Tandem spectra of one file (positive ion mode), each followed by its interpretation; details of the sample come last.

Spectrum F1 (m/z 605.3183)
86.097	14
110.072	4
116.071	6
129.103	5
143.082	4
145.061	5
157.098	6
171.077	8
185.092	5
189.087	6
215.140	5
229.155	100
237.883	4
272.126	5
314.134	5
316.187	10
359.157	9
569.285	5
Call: Fragments with one fitting formula: 171.077 C7H11N2O3+, 157.098 C7H13N2O2+, 116.071 C5H10NO2+, 86.097 C5H12N+. Formula: undetermined. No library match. Eluted at 2.1 min.

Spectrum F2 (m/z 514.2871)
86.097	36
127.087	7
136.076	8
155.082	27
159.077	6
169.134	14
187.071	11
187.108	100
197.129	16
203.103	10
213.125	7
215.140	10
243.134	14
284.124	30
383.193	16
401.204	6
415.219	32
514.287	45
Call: Fragments with one fitting formula: 169.134 C9H17N2O+, 159.077 C6H11N2O3+, 155.082 C7H11N2O2+, 136.076 C8H10NO+, 127.087 C6H11N2O+, 86.097 C5H12N+. Possible markers: 86.097 (leucine or isoleucine immonium). Formula candidates: C23H40N5O8+ (score 0.09, explains 97%). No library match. Eluted at 2.1 min.

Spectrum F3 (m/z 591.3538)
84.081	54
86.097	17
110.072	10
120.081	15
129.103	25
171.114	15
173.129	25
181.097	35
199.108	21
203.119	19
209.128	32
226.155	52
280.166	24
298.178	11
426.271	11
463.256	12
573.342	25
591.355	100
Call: Neutral losses: H2O to 573.342. Fragments with one fitting formula: 173.129 C8H17N2O2+, 171.114 C8H15N2O2+, 129.103 C6H13N2O+, 120.081 C8H10N+, 110.072 C5H8N3+, 86.097 C5H12N+, 84.081 C5H10N+. Possible markers: 120.081 (phenylalanine immonium), 110.072 (histidine immonium), 86.097 (leucine or isoleucine immonium). Formula: undetermined. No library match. Eluted at 2.1 min.

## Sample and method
Sample origin: Mus musculus
MS platform: Q Exactive
Preparation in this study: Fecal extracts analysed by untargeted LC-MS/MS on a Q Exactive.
Material: feces
Treatment: BSH inactive (BSH-)
Medium: high-fat diet
Data set: BSH diet mouse fecal QE
